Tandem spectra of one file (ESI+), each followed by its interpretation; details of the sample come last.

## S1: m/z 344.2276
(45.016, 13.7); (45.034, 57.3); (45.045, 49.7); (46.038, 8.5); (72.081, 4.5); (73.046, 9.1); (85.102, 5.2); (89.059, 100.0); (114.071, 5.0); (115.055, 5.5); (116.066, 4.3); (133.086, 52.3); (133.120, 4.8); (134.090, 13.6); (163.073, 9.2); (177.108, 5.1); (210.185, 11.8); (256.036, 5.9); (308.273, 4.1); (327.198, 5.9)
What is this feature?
Small ions: 133.086 C6H13O3+, 115.055 C9H7+, 89.059 C4H9O2+, 45.034 C2H5O+. Possible markers: 133.086 (polyethylene glycol unit), 89.059 (polyethylene glycol unit). Elutes at 138.9 min.

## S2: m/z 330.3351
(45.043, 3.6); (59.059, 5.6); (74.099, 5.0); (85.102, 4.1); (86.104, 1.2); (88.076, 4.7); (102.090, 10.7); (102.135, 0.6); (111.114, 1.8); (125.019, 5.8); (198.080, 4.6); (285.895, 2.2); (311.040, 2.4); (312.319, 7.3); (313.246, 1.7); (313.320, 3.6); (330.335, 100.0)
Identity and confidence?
Small ions: 88.076 C4H10NO+, 85.102 C6H13+. Elutes at 139.6 min.

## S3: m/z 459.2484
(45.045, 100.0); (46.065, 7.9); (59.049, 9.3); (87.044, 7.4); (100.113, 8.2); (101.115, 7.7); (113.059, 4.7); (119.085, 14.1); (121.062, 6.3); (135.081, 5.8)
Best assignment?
Small ions: 135.081 C9H11O+, 119.085 C9H11+, 100.113 C6H14N+, 87.044 C4H7O2+, 59.049 C3H7O+, 46.065 C2H8N+. Ranked ion formulas (unconfirmed): C25H35N2O6+ (79% of fragment height). Elutes at 140.6 min.

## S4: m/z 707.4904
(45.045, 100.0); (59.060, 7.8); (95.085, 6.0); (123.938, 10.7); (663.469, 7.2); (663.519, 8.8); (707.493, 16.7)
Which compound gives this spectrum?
Small ions: 95.085 C7H11+, 59.060 C2H7N2+. Elutes at 139.3 min.

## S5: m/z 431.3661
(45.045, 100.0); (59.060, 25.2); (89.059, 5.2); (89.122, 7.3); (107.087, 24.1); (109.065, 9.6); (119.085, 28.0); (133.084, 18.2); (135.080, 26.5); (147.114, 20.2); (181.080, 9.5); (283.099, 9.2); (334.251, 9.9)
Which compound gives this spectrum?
Small ions: 119.085 C9H11+, 109.065 C7H9O+, 89.059 C4H9O2+, 59.060 C2H7N2+. Elutes at 140.3 min.

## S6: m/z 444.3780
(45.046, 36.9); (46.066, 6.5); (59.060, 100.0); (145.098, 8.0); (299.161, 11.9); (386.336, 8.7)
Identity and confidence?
Small ions: 59.060 C2H7N2+. Ranked ion formulas (unconfirmed): C24H50N3O4+ (61% of fragment height). Elutes at 141.0 min.

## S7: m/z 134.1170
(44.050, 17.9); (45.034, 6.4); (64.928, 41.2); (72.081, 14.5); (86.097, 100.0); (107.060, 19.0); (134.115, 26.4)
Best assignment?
Likely formula C6H15NO2 ([M+H]+, ion C6H16NO2+). Confidence 0.89. Elutes at 140.0 min.
Fragment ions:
44.050 C2H6N+ (loss of C4H10O2)
45.034 C2H5O+ (loss of C4H11NO)
72.081 C4H10N+ (loss of C2H6O2)
86.097 C5H12N+ (loss of CH4O2)

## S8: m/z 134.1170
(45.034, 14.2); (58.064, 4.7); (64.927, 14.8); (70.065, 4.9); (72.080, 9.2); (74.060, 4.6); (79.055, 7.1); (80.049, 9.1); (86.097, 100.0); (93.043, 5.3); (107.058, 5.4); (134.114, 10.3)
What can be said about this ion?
Likely formula C6H15NO2 ([M+H]+, ion C6H16NO2+). Confidence 0.90. Elutes at 140.7 min.
Fragment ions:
45.034 C2H5O+ (loss of C4H11NO)
58.064 C3H8N+ (loss of C3H8O2)
70.065 C4H8N+ (loss of C2H8O2)
72.080 C4H10N+ (loss of C2H6O2)
74.060 C3H8NO+ (loss of C3H8O)
86.097 C5H12N+ (loss of CH4O2)

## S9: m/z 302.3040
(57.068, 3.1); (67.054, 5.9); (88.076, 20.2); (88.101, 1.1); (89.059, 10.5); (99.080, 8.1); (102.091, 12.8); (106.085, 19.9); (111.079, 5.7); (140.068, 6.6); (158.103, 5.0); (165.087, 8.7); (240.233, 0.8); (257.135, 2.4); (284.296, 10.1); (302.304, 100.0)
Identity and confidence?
Composition C18H40NO2+; not identified further. Elutes at 141.2 min.

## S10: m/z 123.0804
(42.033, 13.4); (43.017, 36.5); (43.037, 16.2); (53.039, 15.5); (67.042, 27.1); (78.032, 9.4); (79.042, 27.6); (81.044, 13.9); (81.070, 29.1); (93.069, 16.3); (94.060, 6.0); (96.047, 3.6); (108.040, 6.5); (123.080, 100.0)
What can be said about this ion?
Best ion formula, uncertain: C8H11O+. Elutes at 140.5 min.

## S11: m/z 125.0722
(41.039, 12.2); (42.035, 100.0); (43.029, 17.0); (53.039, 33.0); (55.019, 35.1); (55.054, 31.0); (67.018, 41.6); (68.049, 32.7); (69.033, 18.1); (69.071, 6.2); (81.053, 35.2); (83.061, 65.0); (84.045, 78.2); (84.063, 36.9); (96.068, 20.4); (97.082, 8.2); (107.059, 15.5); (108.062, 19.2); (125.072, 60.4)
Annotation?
Losses from the precursor: C2H2O to 83.061. Small ions: 84.045 C4H6NO+, 83.061 C4H7N2+, 68.049 C4H6N+, 55.054 C4H7+, 53.039 C4H5+, 42.035 C2H4N+, 41.039 C3H5+. Possible markers: 84.045 (glutamate or glutamine fragment). Elutes at 141.1 min.

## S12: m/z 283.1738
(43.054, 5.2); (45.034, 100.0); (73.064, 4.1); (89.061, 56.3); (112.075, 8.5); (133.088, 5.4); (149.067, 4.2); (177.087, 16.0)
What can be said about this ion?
Tentatively Hexaethylene glycol, OCCOCCOCCOCCOCCOCCO (C12H26O7, [M+H]+). Another ion of the same compound would help confirm this. Confidence 0.53. Elutes at 140.4 min.
Fragment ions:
43.054 C3H7+
45.034 C2H5O+
73.064 C4H9O+

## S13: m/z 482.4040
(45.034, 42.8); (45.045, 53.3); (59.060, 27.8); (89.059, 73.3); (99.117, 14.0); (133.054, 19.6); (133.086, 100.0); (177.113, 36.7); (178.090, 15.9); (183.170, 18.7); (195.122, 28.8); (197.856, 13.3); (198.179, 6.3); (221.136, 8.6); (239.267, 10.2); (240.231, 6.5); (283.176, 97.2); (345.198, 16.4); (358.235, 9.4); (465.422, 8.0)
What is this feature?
Likely formula C25H52O7 ([M+NH4]+, ion C25H56NO7+). Confidence 0.81. Elutes at 139.3 min.
Fragment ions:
45.034 C2H5O+
99.117 C7H15+
195.122 C8H19O5+
240.231 C15H30NO+
283.176 C12H27O7+
Ranked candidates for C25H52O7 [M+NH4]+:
12% CCCCCCCCCCCCCOCCOCCOCCOCCOCCOCCO
7% CCCCCCCCCCCC(C)OCCOCCOCCOCCOCCOCCO (in silico)
81% not listed

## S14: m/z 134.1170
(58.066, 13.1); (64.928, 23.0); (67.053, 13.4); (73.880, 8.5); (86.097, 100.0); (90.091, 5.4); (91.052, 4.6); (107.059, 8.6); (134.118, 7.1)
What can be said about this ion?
Best ion formula, uncertain: C6H16NO2+. This spectrum alone may not be enough to confirm it. Confidence 0.84. Elutes at 138.8 min.
Fragment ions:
67.053 C5H7+ (loss of CH9NO2)
86.097 C5H12N+ (loss of CH4O2)
90.091 C4H12NO+ (loss of C2H4O)
134.118 C6H16NO2+ (precursor)

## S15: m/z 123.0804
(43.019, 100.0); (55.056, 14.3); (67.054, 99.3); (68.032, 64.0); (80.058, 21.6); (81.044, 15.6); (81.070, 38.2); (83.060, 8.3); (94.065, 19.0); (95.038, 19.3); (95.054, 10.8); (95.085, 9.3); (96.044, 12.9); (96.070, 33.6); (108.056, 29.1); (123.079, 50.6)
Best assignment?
Best ion formula, uncertain: C8H11O+. Elutes at 141.1 min.

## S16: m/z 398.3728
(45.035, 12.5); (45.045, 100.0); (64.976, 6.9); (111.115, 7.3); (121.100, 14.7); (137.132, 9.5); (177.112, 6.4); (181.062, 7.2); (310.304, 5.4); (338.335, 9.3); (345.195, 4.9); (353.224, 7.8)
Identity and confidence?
Small ions: 137.132 C10H17+. Ranked ion formulas (unconfirmed): C23H48N3O2+ (45% of fragment height). Elutes at 139.6 min.

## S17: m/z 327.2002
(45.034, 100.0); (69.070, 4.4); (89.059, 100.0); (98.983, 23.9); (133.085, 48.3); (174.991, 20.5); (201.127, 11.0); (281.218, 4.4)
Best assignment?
Tentatively heptaethylene glycol, OCCOCCOCCOCCOCCOCCOCCO (C14H30O8, [M+H]+). This spectrum alone may not be enough to confirm it. Confidence 0.60. Elutes at 139.3 min.
Fragment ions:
45.034 C2H5O+
69.070 C5H9+
89.059 C4H9O2+
Ranked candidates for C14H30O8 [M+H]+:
60% heptaethylene glycol, OCCOCCOCCOCCOCCOCCOCCO
40% not listed

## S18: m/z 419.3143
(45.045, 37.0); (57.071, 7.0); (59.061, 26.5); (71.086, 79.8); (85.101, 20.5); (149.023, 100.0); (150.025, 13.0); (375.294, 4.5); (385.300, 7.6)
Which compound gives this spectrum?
Best ion formula, uncertain: C26H43O4+. This spectrum alone may not be enough to confirm it. Confidence 0.78. Elutes at 140.3 min.
Fragment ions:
57.071 C4H9+
71.086 C5H11+
85.101 C6H13+
149.023 C8H5O3+

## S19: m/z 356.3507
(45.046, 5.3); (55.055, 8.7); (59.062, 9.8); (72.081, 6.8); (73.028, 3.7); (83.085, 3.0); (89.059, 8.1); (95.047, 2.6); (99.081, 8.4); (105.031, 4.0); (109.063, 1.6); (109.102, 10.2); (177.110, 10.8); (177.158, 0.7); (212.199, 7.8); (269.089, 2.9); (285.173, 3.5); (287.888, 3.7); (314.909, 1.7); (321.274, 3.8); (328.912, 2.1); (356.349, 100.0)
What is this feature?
Small ions: 89.059 C4H9O2+, 83.085 C6H11+, 73.028 C3H5O2+, 72.081 C4H10N+, 55.055 C4H7+. Possible markers: 89.059 (polyethylene glycol unit). Elutes at 140.8 min.

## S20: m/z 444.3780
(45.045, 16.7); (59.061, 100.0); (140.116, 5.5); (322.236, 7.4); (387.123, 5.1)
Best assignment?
Small ions: 59.061 C2H7N2+. Ranked ion formulas (unconfirmed): C24H50N3O4+ (57% of fragment height). Elutes at 140.0 min.

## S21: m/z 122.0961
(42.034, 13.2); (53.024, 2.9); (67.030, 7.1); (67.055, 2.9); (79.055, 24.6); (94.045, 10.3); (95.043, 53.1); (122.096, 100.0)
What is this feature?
Composition C8H12N+; not identified further. This scan alone may not settle the call. Elutes at 141.1 min.

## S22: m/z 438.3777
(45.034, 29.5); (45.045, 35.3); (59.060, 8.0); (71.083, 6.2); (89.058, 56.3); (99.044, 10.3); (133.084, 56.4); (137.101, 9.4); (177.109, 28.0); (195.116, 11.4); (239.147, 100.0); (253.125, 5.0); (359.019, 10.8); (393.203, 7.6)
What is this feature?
Small ions: 99.044 C5H7O2+, 59.060 C2H7N2+, 45.034 C2H5O+. Elutes at 141.0 min.

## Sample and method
Species: Homo sapiens
Acquired on: 6545 Q-TOF LC/MS
Study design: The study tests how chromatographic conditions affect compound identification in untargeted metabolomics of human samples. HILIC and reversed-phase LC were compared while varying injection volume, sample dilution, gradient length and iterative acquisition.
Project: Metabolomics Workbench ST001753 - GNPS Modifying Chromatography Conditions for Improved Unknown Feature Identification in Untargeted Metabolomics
